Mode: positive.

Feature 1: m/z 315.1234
149.060 100 C9H9O2+
105.033 28 C7H5O+
296.115 27
278.103 9
150.063 7
250.109 5
121.064 4
77.038 4 C6H5+
136.076 4
196.095 3
106.039 3
107.049 2
119.047 2
227.078 2
298.117 2
244.083 2
136.042 2
148.080 2
196.976 2
199.164 2
247.083 2
218.094 2
268.119 2
296.334 2
113.974 1
191.090 1
93.070 1
302.094 1
ID: Tentatively Diethylene glycol dibenzoate, O=C(OCCOCCOC(=O)c1ccccc1)c1ccccc1 (C18H18O5, [M+H]+). Retention time: 41 s.
Possible structures for C18H18O5 [M+H]+ (probability): Diethylene glycol dibenzoate, O=C(OCCOCCOC(=O)c1ccccc1)c1ccccc1 (0.59); 2,2'-[Oxybis(2,1-ethanediyloxy)]dibenzaldehyde, O=Cc1ccccc1OCCOCCOc1ccccc1C=O (0.07); not listed (0.34)

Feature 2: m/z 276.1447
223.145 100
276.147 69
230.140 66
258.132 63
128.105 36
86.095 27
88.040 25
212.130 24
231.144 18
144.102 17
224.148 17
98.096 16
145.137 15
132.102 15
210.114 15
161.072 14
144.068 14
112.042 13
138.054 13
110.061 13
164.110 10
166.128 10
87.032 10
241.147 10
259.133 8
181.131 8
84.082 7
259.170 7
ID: Losses from the precursor: CH2O2 to 230.140, CH2O2 + H2O to 212.130, C5H8O4 to 144.102. Fragments with one fitting formula: 144.102 C7H14NO2+, 132.102 C6H14NO2+. Retention time: 31 s.

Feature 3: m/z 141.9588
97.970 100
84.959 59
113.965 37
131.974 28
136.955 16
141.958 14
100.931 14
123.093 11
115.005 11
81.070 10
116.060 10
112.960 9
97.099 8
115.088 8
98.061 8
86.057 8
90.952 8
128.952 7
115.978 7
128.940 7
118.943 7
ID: Likely inorganic or metal-containing ion. Retention time: 45 s.

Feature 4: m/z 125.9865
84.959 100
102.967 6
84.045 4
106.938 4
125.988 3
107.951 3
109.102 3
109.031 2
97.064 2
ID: Reads as calcium adduct ion (CaC3H4NO2+). Retention time: 47 s.

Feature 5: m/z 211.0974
149.060 100 C9H9O2+ (*CCOC(=O)c1ccccc1)
105.034 67 C7H5O+ benzoyl
150.068 16 C9H10O2+•
182.045 7
106.037 7
121.066 5
138.053 5
98.999 4
85.103 4
164.091 4
200.046 4
184.042 4
195.086 4
183.112 4
143.998 4
109.064 3
183.015 3
81.032 3
109.101 3
80.992 3
165.000 3
166.090 3
127.050 3
149.095 3
148.983 3
153.092 3
163.077 3
201.014 3
ID: [M+H]+ of C11H14O4, probably 2-(2-Hydroxyethoxy)ethyl benzoate, O=C(OCCOCCO)c1ccccc1. A better scan would help confirm this. Retention time: 41 s.
Possible structures for C11H14O4 [M+H]+ (probability): 2-(2-Hydroxyethoxy)ethyl benzoate, O=C(OCCOCCO)c1ccccc1 (0.77); not listed (0.23)

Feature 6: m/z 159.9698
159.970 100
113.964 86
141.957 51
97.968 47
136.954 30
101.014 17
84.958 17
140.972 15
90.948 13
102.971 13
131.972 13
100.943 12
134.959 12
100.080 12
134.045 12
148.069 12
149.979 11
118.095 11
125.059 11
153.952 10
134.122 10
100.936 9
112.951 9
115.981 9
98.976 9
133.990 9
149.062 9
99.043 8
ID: Likely inorganic or metal-containing ion. Retention time: 46 s.

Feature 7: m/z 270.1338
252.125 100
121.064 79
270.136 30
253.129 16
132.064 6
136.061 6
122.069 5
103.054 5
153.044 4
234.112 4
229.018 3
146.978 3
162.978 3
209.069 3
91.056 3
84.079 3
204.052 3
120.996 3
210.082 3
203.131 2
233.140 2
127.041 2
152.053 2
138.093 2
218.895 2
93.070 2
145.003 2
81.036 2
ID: Ion formula C13H20NO5+; adduct and structure open. A better scan would help confirm this. Retention time: 42 s.

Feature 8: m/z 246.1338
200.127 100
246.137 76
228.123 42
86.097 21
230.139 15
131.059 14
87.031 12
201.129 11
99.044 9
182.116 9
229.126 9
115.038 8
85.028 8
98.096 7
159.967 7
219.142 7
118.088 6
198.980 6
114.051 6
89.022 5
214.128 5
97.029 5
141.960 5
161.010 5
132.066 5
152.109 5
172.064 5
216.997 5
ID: Losses from the precursor: H2O to 228.123, CH2O2 to 200.127. Fragments with one fitting formula: 132.066 C5H10NO3+, 98.096 C6H12N+, 97.029 C5H5O2+, 86.097 C5H12N+, 85.028 C4H5O2+. Retention time: 37 s.

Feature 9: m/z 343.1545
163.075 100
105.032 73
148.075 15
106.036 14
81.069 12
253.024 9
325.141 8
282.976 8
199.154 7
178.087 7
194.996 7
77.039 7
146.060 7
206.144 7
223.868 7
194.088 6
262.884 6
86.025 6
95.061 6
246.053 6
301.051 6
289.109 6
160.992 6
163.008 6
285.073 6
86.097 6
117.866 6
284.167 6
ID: Likely Di(propylene glycol) dibenzoate, CC(COCC(C)OC(=O)c1ccccc1)OC(=O)c1ccccc1 or a close isomer (C20H22O5, [M+H]+). Retention time: 47 s.

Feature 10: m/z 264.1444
246.135 100
200.128 75 C10H18NO3+
86.096 44 C5H12N+
132.102 42 C6H14NO2+
228.124 31 C11H18NO4+
218.138 17 C10H20NO4+
182.119 15
247.138 12
131.059 11
201.130 10
264.142 9 C11H22NO6+ (precursor)
98.097 7 C6H12N+
87.032 6
140.106 5
114.095 4
229.129 4
114.057 4
186.114 3
145.076 3
183.123 3
128.102 3
84.080 3
210.117 3
144.098 2
118.087 2
209.129 2
200.077 2
133.048 2
ID: C11H22NO6+; most likely C11H21NO6 as [M+H]+. No structure assigned. Retention time: 31 s.
Possible structures for C11H21NO6 [M+H]+ (probability): CC(C)CC(NCC(=O)C(O)C(O)CO)C(=O)O (0.08); CC(C)CC(NC1OC(CO)C(O)C1O)C(=O)O (in silico) (0.03); CC(C)CC(NC(=O)CC(O)C(O)CO)C(=O)O (in silico) (0.03); not listed (0.86)

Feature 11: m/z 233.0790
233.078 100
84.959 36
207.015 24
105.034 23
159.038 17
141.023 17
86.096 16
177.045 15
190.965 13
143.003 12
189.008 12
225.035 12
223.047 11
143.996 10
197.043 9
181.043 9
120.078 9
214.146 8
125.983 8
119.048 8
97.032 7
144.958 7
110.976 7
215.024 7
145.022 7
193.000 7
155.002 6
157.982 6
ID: Fragments with one fitting formula: 86.096 C5H12N+. Retention time: 44 s.

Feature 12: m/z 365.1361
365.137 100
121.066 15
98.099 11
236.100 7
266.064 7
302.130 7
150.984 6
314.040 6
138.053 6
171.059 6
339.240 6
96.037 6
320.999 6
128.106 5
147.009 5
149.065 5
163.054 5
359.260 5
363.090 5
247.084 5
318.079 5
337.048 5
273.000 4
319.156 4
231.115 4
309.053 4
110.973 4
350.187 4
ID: Tentative composition C20H22NaO5+. A better scan would help confirm this. Retention time: 49 s.

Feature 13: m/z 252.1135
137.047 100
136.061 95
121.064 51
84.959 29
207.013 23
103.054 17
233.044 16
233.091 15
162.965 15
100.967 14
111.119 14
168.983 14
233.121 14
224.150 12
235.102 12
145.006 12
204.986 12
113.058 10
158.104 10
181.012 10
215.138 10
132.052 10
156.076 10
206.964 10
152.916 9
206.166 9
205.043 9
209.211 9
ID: Fragments with one fitting formula: 103.054 C8H7+. Retention time: 47 s.

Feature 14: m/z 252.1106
136.061 100 C5H6N5+
137.049 39
127.048 35
84.960 35
163.029 26
252.113 25
121.065 24
132.098 16
233.034 14
105.039 14
117.057 13 C8H7N+•
186.931 13
232.147 13
99.048 11
135.019 11
91.052 10
176.083 10 C9H10N3O+
219.024 10
162.079 9
217.139 9
104.057 9
97.027 8
95.049 8 C6H7O+
162.966 8
139.035 8
179.041 7
136.018 6
159.063 6
ID: Tentative composition C10H14N5O3+. A better scan would help confirm this. Retention time: 42 s.
Possible structures for C10H13N5O3 [M+H]+ (probability): cordycepin, Nc1ncnc2c1ncn2C1OC(CO)CC1O (0.16); Oxetanocin A, Nc1ncnc2c1ncn2C1OC(CO)C1CO (0.04); 5'-deoxyadenosine, CC1OC(n2cnc3c(N)ncnc32)C(O)C1O (0.04); not listed (0.76)

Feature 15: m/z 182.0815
136.076 100 C8H10NO+ tyrosine immonium
165.054 92 C9H9O3+
123.044 45 C7H7O2+
119.048 36
91.055 26 C7H7+ benzyl/tropylium
182.083 20 C9H12NO3+ (precursor)
147.046 18
113.963 13
137.082 11
141.960 10
166.059 8
159.971 8
97.969 8
139.963 5
84.958 4
125.054 4
95.046 3
148.048 3
115.875 2
91.009 2
119.994 2
157.981 2
165.012 2
138.081 2
123.001 2
158.976 2
98.970 2
111.968 2
ID: [M+H]+ of C9H11NO3: Tyrosine, NC(Cc1ccc(O)cc1)C(=O)O. A better scan would help confirm this. Retention time: 34 s.
Possible structures for C9H11NO3 [M+H]+ (probability): Tyrosine, NC(Cc1ccc(O)cc1)C(=O)O (0.91); not listed (0.09)

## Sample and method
Organism: Homo sapiens
MS platform: maXis
Study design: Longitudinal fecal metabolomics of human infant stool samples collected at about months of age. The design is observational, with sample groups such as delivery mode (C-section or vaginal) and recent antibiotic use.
Clinical group: vaginal birth
Extract: 90% EtOH
Treatment: antibiotic use within <6 months
Material: stool
Dataset: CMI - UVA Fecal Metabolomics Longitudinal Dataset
